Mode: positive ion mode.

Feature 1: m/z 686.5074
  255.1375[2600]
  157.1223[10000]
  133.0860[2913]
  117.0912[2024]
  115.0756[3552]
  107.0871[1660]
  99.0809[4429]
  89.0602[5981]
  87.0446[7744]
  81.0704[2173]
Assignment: Tentative composition C34H72NO12+. Another ion of the same compound would help confirm this. Confidence 0.53. tR 5.2 min.
Peak assignments: m/z 81.0704 C6H9+; m/z 87.0446 C4H7O2+; m/z 89.0602 C4H9O2+; m/z 99.0809 C6H11O+; m/z 115.0756 C6H11O2+; m/z 117.0912 C6H13O2+; m/z 133.0860 C6H13O3+; m/z 157.1223 C9H17O2+; m/z 255.1375 C17H19O2+

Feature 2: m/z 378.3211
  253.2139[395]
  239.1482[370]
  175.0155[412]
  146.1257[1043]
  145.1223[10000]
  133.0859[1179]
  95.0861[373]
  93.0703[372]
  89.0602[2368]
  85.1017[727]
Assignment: Tentative composition C20H44NO5+. Confidence 0.56. tR 5.2 min.
Peak assignments: m/z 85.1017 C6H13+; m/z 145.1223 C8H17O2+

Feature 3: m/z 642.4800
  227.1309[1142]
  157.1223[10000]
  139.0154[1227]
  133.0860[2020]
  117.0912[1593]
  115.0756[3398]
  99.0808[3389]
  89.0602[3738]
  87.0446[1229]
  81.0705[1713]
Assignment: Small ions: 157.1223 C9H17O2+, 133.0860 C6H13O3+, 117.0912 C6H13O2+, 115.0756 C6H11O2+, 99.0808 C6H11O+, 89.0602 C4H9O2+, 87.0446 C4H7O2+, 81.0705 C6H9+. Possible markers: 133.0860 (polyethylene glycol unit), 89.0602 (polyethylene glycol unit). No formula scored well. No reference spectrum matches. tR 5.2 min.

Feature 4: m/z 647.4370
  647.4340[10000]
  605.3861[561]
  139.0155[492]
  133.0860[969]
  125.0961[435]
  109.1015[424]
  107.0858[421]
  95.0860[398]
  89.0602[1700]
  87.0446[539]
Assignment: Tentative composition C34H63O11+. Another ion of the same compound would help confirm this. Confidence 0.52. tR 5.2 min.
Peak assignments: m/z 87.0446 C4H7O2+; m/z 89.0602 C4H9O2+; m/z 95.0860 C7H11+; m/z 107.0858 C8H11+; m/z 109.1015 C8H13+; m/z 125.0961 C8H13O+; m/z 133.0860 C6H13O3+; m/z 647.4340 C34H63O11+ precursor

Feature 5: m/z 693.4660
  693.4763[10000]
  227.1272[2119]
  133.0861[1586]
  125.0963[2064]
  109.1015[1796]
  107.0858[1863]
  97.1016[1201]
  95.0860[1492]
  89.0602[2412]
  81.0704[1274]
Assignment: Small ions: 133.0861 C6H13O3+, 125.0963 C8H13O+, 109.1015 C8H13+, 107.0858 C8H11+, 97.1016 C7H13+, 95.0860 C7H11+, 89.0602 C4H9O2+, 81.0704 C6H9+. Possible markers: 133.0861 (polyethylene glycol unit), 89.0602 (polyethylene glycol unit). No formula scored well. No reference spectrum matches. tR 5.2 min.

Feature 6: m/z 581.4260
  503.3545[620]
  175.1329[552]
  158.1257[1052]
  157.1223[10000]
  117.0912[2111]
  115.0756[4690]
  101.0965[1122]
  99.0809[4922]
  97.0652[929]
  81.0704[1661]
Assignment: Likely formula C30H60O10 ([M+H]+, ion C30H61O10+). Confidence 0.80. tR 5.2 min.
Peak assignments: m/z 81.0704 C6H9+; m/z 97.0652 C6H9O+; m/z 99.0809 C6H11O+; m/z 101.0965 C6H13O+; m/z 115.0756 C6H11O2+; m/z 117.0912 C6H13O2+; m/z 157.1223 C9H17O2+; m/z 175.1329 C9H19O3+
Ranked candidates for C30H60O10 [M+H]+: C=CCOCC(C)OCC(C)OCC(C)OCC(C)OCC(C)OCC(C)OCC(C)OCC(C)OCC(C)O (in silico) (0.06); 1,5,9,13,17,21,25,29,33,37-decaoxacyclotetracontane, C1COCCCOCCCOCCCOCCCOCCCOCCCOCCCOCCCOCCCOC1 (0.05); none of these (0.89)

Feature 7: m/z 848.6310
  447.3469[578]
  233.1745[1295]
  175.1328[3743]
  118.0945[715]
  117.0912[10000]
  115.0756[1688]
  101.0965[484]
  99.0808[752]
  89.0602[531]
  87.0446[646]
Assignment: [M+NH4]+ of C42H86O15, probably CC(O)COC(C)COC(C)COC(C)COC(C)COC(C)COC(C)COC(C)COC(C)COC(C)COC(C)COC(C)COC(C)COC(C)CO. Confidence 0.77. tR 5.2 min.
Peak assignments: m/z 87.0446 C4H7O2+; m/z 89.0602 C4H9O2+ from *COC(C)CO; m/z 99.0808 C6H11O+; m/z 101.0965 C6H13O+; m/z 115.0756 C6H11O2+; m/z 117.0912 C6H13O2+; m/z 175.1328 C9H19O3+; m/z 233.1745 C12H25O4+; m/z 447.3469 C28H47O4+
Ranked candidates for C42H86O15 [M+NH4]+: CC(O)COC(C)COC(C)COC(C)COC(C)COC(C)COC(C)COC(C)COC(C)COC(C)COC(C)COC(C)COC(C)COC(C)CO (0.77); none of these (0.23)

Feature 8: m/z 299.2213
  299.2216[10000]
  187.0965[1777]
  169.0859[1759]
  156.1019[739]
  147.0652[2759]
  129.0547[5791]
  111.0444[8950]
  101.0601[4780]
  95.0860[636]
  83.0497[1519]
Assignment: Likely formula C17H30O4 ([M+H]+, ion C17H31O4+). Likely class: Fatty Acyls. Confidence 0.76. tR 5.3 min.
Peak assignments: m/z 83.0497 C5H7O+; m/z 95.0860 C7H11+; m/z 101.0601 C5H9O2+ (C12H22O2 lost); m/z 111.0444 C6H7O2+ (C11H24O2 lost); m/z 129.0547 C6H9O3+ (C11H22O lost); m/z 147.0652 C6H11O4+ (C11H20 lost); m/z 169.0859 C9H13O3+ (C8H18O lost); m/z 187.0965 C9H15O4+ (C8H16 lost); m/z 299.2216 C17H31O4+ precursor
Ranked candidates for C17H30O4 [M+H]+: C=CCOC(=O)CCCCC(=O)OCCCCCCCC (in silico) (0.11); none of these (0.89)

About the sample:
Study organism: Bike
MS platform: Q Exactive
Study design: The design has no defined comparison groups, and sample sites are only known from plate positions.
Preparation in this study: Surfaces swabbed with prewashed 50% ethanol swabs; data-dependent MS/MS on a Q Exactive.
Sample metadata: extract: 50% ethanol swab; setting: bike and helmet surfaces; material: swab of bike, helmet or lock surface
Project: Wide MS Course Human Habitat Group 1
MassIVE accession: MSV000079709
